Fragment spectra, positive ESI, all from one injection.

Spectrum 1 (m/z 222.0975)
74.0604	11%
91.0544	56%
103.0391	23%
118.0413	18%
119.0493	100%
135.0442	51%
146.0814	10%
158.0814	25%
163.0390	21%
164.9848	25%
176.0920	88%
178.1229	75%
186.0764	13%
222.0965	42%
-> C8H16NO6+; most likely C8H15NO6 as [M+H]+. No structure assigned. RT 101 s.

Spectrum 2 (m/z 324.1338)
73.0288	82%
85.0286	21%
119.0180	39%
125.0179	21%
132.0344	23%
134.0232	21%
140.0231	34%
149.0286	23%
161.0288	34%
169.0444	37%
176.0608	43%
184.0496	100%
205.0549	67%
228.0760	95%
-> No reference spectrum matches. Formula: undetermined. Low-mass fragments fit 85.0286 C4H5O2+, 73.0288 C3H5O2+. RT 106 s.

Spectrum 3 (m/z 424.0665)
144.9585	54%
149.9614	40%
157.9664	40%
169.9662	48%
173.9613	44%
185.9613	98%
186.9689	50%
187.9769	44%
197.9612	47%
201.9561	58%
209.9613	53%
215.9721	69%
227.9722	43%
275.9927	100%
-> Reads as inorganic or metal-containing ion. Estimated probability 0.80. RT 107 s.

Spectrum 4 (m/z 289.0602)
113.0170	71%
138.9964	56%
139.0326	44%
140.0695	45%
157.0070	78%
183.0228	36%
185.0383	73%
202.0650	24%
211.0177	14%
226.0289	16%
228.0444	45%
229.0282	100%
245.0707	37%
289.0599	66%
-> C9H13N4O5S+; most likely C9H12N4O5S as [M+H]+. No structure assigned. Estimated probability 0.83. RT 180 s.
Annotated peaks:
- 113.0170 = C4H5N2S+
- 138.9964 = C5H3N2OS+
- 139.0326 = C6H7N2S+
- 140.0695 = C5H8N4O+•
- 157.0070 = C5H5N2O2S+
- 183.0228 = C7H7N2O2S+
- 185.0383 = C7H9N2O2S+
- 202.0650 = C7H12N3O2S+ loss of C2HNO3
- 211.0177 = C8H7N2O3S+ loss of CH6N2O2
- 226.0289 = C8H8N3O3S+ loss of CH5NO2
- 228.0444 = C8H10N3O3S+ loss of CH3NO2
- 229.0282 = C8H9N2O4S+ loss of CH4N2O
- 245.0707 = C8H13N4O3S+ loss of CO2
- 289.0599 = precursor

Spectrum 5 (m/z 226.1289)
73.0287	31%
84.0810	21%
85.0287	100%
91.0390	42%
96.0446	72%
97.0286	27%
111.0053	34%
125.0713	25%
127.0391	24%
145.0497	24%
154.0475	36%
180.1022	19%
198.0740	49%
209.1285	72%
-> Ion formula probably C8H20NO6+. Estimated probability 0.71. RT 106 s.
Annotated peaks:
- 73.0287 = C3H5O2+
- 85.0287 = C4H5O2+
- 91.0390 = C3H7O3+
- 97.0286 = C5H5O2+
- 127.0391 = C6H7O3+ loss of C2H13NO3
- 145.0497 = C6H9O4+ loss of C2H11NO2

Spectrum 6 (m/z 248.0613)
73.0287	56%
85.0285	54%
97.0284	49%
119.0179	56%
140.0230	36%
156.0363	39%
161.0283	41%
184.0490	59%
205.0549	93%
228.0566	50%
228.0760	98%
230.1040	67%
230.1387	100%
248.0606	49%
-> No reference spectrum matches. Formula: undetermined. Precursor loses HNCO to 205.0549, C5H7NO3 to 119.0179. RT 79 s.

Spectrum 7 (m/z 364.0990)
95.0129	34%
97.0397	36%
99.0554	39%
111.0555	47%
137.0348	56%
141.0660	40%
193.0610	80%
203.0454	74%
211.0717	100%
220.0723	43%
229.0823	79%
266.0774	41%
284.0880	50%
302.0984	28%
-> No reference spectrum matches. Candidate ion formulas, none certain: C12H18N3O10+ (score 0.81, explains 96%). If right, neutral C12H17N3O10, [M+H]+. Under C12H18N3O10+: peaks explained: 302.0984 C11H16N3O7+, 284.0880 C11H14N3O6+, 266.0774 C11H12N3O5+, 229.0823 C9H13N2O5+, 220.0723 C10H10N3O3+, 211.0717 C9H11N2O4+, 203.0454 C10H7N2O3+, 193.0610 C9H9N2O3+, 141.0660 C6H9N2O2+, 137.0348 C6H5N2O2+, 111.0555 C5H7N2O+, 99.0554 C4H7N2O+, 97.0397 C4H5N2O+, 95.0129 C5H3O2+. RT 151 s.

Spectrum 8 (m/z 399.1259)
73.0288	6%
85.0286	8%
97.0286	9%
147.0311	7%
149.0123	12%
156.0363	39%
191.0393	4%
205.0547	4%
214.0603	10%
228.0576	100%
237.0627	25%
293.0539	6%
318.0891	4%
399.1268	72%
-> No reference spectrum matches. Formula: undetermined. Low-mass fragments fit 97.0286 C5H5O2+, 85.0286 C4H5O2+, 73.0288 C3H5O2+. RT 79 s.

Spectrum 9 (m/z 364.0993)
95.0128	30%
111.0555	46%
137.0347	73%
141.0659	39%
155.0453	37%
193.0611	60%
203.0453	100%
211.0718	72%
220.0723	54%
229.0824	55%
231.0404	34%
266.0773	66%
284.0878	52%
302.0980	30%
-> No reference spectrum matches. Candidate ion formulas, none certain: C12H18N3O10+ (score 0.63, explains 100%). If right, neutral C12H17N3O10, [M+H]+. Under C12H18N3O10+: fragments: 302.0980 C11H16N3O7+, 284.0878 C11H14N3O6+, 266.0773 C11H12N3O5+, 231.0404 C11H7N2O4+, 229.0824 C9H13N2O5+, 220.0723 C10H10N3O3+, 211.0718 C9H11N2O4+, 203.0453 C10H7N2O3+, 193.0611 C9H9N2O3+, 155.0453 C6H7N2O3+, 141.0659 C6H9N2O2+, 137.0347 C6H5N2O2+, 111.0555 C5H7N2O+, 95.0128 C5H3O2+. RT 121 s.

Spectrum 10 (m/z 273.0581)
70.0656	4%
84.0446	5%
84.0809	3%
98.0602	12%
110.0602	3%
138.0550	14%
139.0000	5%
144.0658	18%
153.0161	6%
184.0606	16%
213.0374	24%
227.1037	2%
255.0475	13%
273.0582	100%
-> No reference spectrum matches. Formula: undetermined. Precursor loses H2O to 255.0475, C2H4O2 to 213.0374. Low-mass fragments fit 110.0602 C6H8NO+, 98.0602 C5H8NO+, 84.0446 C4H6NO+, 70.0656 C4H8N+. RT 162 s.

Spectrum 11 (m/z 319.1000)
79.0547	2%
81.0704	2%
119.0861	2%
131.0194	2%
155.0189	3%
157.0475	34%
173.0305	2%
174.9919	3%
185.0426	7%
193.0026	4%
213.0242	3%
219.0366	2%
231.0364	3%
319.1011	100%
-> C11H20NaO9+; most likely C11H20O9 as [M+Na]+. No structure assigned. Estimated probability 0.82. RT 139 s.
Annotated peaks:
- 79.0547 = C6H7+
- 81.0704 = C6H9+
- 119.0861 = C9H11+
- 155.0189 = C3H7O7+
- 157.0475 = C5H10NaO4+
- 185.0426 = C6H10NaO5+
- 213.0242 = C5H9O9+
- 319.1011 = precursor

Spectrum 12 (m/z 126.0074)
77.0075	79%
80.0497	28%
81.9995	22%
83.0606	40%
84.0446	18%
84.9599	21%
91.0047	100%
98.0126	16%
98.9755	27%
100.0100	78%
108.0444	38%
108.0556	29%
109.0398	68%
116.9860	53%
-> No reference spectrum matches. Formula: undetermined. Precursor loses CO to 98.0126. RT 101 s.

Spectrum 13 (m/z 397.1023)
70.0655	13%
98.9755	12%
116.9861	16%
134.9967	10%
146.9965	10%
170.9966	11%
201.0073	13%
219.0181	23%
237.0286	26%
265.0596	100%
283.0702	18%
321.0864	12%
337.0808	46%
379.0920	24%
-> Reads as metal adduct ion. Estimated probability 0.70. RT 117 s.

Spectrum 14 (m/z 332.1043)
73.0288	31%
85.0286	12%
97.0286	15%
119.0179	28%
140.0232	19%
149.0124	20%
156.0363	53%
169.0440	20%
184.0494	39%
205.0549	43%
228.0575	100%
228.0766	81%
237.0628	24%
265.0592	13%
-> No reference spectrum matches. Formula: undetermined. Low-mass fragments fit 97.0286 C5H5O2+, 85.0286 C4H5O2+, 73.0288 C3H5O2+. RT 81 s.

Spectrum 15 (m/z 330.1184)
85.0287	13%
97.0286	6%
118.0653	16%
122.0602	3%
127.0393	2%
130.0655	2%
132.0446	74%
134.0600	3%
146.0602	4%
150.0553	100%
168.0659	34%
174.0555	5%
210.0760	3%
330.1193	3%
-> Tentatively Lithospermoside, N#CC=C1C=CC(O)C(O)C1OC1OC(CO)C(O)C(O)C1O or a related isomer (C14H19NO8, [M+H]+). Estimated probability 0.50. RT 194 s.
Chance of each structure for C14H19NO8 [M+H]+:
- Lithospermoside, N#CC=C1C=CC(O)C(O)C1OC1OC(CO)C(O)C(O)C1O, p=0.19
- other, p=0.81
Annotated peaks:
- 85.0287 = C4H5O2+
- 97.0286 = C5H5O2+
- 118.0653 = C8H8N+
- 132.0446 = C8H6NO+
- 146.0602 = C9H8NO+
- 150.0553 = C8H8NO2+
- 168.0659 = C8H10NO3+
- 174.0555 = C10H8NO2+
- 330.1193 = precursor

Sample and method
Organism listed for the study: Solanum lycopersicum
Mass spectrometer: Q Exactive
Preparation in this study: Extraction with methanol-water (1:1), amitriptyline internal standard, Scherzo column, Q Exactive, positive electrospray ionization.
Run details: extract: methanol-water (1:1); method: Scherzo column, positive ESI, Q Exactive
Title: Tomato Endophyte Positive Mode
Repository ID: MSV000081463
